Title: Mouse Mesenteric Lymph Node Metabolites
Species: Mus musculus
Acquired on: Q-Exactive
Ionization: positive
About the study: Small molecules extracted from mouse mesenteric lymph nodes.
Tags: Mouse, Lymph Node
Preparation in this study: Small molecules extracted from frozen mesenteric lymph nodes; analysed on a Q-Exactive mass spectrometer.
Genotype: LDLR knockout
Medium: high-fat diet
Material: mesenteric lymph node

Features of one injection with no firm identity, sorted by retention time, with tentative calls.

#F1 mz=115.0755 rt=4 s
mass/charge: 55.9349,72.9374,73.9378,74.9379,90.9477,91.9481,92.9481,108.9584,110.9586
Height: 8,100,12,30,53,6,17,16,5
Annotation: C6H11O2+; most likely C6H10O2 as [M+H]+. No structure assigned. Some main peaks are unassigned, so the spectrum may be mixed.

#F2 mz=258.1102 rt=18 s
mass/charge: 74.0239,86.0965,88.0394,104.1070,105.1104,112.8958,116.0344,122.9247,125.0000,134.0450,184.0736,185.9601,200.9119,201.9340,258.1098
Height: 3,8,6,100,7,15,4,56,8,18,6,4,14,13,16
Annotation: The ion is C8H21NO6P+.

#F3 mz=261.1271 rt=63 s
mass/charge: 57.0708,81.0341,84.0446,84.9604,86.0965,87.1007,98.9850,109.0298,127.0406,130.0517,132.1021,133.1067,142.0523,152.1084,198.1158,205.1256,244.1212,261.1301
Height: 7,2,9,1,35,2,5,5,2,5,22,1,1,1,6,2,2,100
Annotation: Formula candidates: C11H21N2O3S+ 0.52. Top candidate: [M+H]+ of C11H20N2O3S. Assuming C11H21N2O3S+: fragments: 205.1256 C10H21O2S+, 132.1021 C6H14NO2+, 86.0965 C5H12N+, 84.0446 C4H6NO+, 81.0341 C5H5O+, 57.0708 C4H9+. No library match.

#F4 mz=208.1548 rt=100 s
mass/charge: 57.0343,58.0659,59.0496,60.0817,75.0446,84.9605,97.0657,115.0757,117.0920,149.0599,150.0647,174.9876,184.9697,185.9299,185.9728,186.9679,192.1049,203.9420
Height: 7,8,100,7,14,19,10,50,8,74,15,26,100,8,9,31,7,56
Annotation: Tentative composition C9H22NO4+. This spectrum alone may not be enough to confirm it. Some main peaks are unassigned, so the spectrum may be mixed.

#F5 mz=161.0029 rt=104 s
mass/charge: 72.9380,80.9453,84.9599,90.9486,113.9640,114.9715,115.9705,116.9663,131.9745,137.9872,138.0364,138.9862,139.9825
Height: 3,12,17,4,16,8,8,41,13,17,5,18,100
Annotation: Reads as inorganic or metal-containing ion. (p = 0.80)

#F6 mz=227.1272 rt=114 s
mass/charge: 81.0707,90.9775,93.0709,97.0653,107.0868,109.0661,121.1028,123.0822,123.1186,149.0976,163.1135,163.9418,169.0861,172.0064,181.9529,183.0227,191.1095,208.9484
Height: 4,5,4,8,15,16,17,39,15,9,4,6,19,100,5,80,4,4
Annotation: Tentative composition C12H19O4+. This spectrum alone may not be enough to confirm it. Some main peaks are unassigned, so the spectrum may be mixed.

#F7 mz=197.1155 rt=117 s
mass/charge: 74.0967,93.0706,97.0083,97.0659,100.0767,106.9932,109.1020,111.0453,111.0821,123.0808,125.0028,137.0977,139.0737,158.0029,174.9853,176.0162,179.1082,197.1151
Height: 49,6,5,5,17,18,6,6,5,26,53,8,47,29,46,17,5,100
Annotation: Tentative composition C9H18NaO3+. This spectrum alone may not be enough to confirm it. Some main peaks are unassigned, so the spectrum may be mixed.

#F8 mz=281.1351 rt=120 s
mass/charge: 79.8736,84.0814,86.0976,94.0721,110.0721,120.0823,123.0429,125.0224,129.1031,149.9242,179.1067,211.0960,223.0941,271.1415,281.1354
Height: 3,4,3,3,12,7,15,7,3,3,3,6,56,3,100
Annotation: Low-mass fragments fit 129.1031 C6H13N2O+, 86.0976 C5H12N+, 84.0814 C5H10N+. No confident formula. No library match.
